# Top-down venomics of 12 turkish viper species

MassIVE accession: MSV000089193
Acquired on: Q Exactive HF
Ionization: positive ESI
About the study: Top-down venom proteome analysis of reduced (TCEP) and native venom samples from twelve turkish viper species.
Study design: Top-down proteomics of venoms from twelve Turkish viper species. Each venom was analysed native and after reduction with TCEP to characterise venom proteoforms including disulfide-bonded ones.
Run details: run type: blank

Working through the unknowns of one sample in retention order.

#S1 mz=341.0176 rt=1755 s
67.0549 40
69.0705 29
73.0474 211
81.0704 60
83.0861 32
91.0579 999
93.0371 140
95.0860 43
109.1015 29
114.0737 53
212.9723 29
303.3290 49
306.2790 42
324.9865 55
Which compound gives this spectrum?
Reads as metal adduct ion. Confidence 0.82.

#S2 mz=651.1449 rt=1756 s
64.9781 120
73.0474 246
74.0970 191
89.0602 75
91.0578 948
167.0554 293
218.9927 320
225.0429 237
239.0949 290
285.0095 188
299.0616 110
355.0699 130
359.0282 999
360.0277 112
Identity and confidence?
Reads as siloxane background ion. Confidence 0.95.

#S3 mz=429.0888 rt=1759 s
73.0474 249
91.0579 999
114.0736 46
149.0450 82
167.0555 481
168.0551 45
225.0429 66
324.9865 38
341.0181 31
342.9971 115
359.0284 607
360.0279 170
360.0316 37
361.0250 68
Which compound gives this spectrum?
Reads as siloxane background ion. Confidence 0.95.

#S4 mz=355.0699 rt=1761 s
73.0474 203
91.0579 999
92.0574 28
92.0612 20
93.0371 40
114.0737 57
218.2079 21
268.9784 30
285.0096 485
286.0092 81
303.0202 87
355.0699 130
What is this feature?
Reads as siloxane background ion. Confidence 0.95.

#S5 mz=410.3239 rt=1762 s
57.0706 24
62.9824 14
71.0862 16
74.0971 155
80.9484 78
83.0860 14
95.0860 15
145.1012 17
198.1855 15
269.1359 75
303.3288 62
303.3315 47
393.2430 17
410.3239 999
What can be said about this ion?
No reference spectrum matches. No formula scored well.

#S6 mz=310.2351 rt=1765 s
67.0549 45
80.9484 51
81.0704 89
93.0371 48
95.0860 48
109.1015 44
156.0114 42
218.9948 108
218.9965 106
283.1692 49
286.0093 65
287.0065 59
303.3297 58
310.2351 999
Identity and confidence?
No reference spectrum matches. No formula scored well.

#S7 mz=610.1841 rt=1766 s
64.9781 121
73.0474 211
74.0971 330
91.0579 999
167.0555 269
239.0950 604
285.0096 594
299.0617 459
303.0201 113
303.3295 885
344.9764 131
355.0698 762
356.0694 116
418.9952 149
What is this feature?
Reads as siloxane background ion. Confidence 0.95.

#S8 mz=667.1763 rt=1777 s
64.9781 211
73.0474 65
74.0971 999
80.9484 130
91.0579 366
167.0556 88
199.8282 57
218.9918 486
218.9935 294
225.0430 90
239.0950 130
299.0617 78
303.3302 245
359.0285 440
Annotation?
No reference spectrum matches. No formula scored well.

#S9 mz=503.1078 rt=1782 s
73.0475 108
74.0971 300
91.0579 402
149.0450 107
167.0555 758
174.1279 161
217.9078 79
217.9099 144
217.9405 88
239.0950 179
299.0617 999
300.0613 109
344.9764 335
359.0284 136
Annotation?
Reads as siloxane background ion. Confidence 0.95.

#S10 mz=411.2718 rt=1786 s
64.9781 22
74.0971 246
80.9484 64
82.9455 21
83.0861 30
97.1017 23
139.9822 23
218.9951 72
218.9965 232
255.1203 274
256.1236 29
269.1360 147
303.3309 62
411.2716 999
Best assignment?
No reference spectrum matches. No formula scored well.

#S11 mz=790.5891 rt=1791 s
57.0342 60 C3H5O+
59.0499 999 C3H7O+
64.9781 33
74.0971 41
80.9484 30
115.0757 39
117.0913 307 C6H13O2+
175.1330 44 C9H19O3+
218.0312 141 C7H8NO7+
218.0348 37
218.0364 56
218.0377 75
218.0390 57
303.3311 38
What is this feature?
Likely CC(O)COC(C)COC(C)COC(C)COC(C)COC(C)COC(C)COC(C)COC(C)COC(C)COC(C)COC(C)COC(C)CO (C39H80O14, [M+NH4]+). Class: Organooxygen compounds. Confidence 0.74.
Structure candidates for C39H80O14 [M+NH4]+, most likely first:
CC(O)COC(C)COC(C)COC(C)COC(C)COC(C)COC(C)COC(C)COC(C)COC(C)COC(C)COC(C)COC(C)CO: 74%
something else: 26%

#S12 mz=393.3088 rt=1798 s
74.0971 277 C4H12N+
126.0528 999 C4H9NNaO2+
127.0561 77
218.9997 101
219.0010 302
219.0029 184
268.2635 361 C17H34NO+
290.2454 490 C17H33NNaO+
291.2487 92
303.3291 86
335.3032 892 C19H40N2NaO+
336.3065 229
346.2910 121
393.3087 689 C21H42N2NaO3+ precursor
Best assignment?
[M+Na]+ of C21H42N2O3; a weak lead is Myristamidopropyl betaine, CCCCCCCCCCCCCC(=O)NCCC[N+](C)(C)CC(=O)[O-] or something close to it. Confidence 0.69.
Structure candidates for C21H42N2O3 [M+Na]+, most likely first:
Myristamidopropyl betaine, CCCCCCCCCCCCCC(=O)NCCC[N+](C)(C)CC(=O)[O-]: 69%
something else: 31%

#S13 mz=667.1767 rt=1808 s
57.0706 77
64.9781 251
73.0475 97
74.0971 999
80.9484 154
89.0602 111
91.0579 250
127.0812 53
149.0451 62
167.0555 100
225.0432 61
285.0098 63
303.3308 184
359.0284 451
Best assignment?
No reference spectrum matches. No formula scored well.

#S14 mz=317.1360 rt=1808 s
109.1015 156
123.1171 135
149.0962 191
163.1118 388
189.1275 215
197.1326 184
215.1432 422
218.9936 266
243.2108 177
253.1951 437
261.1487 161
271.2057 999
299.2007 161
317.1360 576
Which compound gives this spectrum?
Best ion formula, uncertain: C16H22NaO5+.

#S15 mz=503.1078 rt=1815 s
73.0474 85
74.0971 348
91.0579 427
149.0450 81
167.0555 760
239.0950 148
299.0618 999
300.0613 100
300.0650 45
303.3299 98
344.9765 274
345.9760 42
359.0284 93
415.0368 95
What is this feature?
Reads as siloxane background ion. Confidence 0.95.

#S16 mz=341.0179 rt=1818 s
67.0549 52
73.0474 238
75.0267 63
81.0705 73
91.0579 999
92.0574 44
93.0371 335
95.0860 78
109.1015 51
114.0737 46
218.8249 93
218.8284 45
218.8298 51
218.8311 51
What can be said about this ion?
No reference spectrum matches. Formula candidates: C14H14ClN2O2S2+, score 0.20.

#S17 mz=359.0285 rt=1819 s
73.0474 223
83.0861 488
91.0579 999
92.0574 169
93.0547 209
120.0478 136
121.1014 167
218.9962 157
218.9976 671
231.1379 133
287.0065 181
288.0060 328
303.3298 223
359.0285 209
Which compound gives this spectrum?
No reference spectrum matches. No formula scored well.

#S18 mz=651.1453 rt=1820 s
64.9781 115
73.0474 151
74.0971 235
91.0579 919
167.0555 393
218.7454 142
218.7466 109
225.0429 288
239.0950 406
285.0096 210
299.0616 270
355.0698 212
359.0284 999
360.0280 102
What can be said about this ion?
Reads as siloxane background ion. Confidence 0.95.

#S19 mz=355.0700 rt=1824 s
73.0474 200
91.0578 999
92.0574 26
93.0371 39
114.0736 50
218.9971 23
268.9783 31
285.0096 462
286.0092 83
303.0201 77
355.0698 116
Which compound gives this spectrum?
Reads as siloxane background ion. Confidence 0.95.

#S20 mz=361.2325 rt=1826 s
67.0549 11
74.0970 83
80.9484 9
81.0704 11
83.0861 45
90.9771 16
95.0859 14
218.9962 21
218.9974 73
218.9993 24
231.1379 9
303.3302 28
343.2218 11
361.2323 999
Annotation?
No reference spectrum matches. No formula scored well. Mass differences fit H2O to 343.2218.

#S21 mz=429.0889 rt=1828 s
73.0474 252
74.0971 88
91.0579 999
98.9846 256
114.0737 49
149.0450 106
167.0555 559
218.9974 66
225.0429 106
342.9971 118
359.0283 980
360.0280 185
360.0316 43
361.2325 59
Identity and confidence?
Reads as siloxane background ion. Confidence 0.95.

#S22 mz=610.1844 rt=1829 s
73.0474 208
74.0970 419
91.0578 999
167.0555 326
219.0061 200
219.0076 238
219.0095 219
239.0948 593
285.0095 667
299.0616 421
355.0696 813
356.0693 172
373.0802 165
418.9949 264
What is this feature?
Reads as siloxane background ion. Confidence 0.95.

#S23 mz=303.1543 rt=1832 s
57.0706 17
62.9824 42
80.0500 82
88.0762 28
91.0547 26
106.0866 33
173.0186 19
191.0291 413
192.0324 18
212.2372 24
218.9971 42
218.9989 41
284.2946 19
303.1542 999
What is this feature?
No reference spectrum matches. No formula scored well.

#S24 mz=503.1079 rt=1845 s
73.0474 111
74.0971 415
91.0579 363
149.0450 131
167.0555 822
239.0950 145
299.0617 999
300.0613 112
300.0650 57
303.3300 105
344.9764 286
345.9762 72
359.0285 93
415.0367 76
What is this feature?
Reads as siloxane background ion. Confidence 0.95.

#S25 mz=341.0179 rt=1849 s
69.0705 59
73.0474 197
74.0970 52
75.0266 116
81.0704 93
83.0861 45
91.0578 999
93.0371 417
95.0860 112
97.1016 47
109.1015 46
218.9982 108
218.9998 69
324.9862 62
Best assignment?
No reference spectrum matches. Formula candidates: C14H14ClN2O2S2+, score 0.41.

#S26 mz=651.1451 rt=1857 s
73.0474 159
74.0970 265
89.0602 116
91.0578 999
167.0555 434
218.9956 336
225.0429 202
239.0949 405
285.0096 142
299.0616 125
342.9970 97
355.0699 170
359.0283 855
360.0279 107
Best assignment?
Reads as siloxane background ion. Confidence 0.95.

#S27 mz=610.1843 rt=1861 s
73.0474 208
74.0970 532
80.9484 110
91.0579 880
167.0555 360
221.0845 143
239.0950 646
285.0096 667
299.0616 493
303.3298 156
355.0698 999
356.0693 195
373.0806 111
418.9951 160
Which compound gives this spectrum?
Reads as siloxane background ion. Confidence 0.95.

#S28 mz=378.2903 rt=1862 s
74.0970 12 C4H12N+
95.0860 11 C7H11+
100.1125 17 C6H14N+
184.0996 12
212.1183 82 C13H14N3+
213.1216 11
219.0025 28
219.0040 65
219.0062 14
293.1886 35 C19H23N3+•
294.1965 167 C19H24N3+
295.1998 26
303.3305 21
378.2903 999 C25H36N3+ precursor
What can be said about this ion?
Best ion formula, uncertain: C25H36N3+. Confidence 0.57.

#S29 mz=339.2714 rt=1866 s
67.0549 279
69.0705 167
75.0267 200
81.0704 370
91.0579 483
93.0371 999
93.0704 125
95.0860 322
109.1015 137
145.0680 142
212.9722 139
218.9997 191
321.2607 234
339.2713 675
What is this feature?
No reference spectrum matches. Formula candidates: C21H39OS+, score 0.89. Assuming C21H39OS+: fragments: 321.2607 C21H37S+, 145.0680 C7H13OS+, 109.1015 C8H13+, 95.0860 C7H11+, 93.0704 C7H9+, 93.0371 C3H9OS+, 91.0579 C4H11S+, 81.0704 C6H9+, 75.0267 C3H7S+, 69.0705 C5H9+, 67.0549 C5H7+. Mass differences fit H2O to 321.2607.
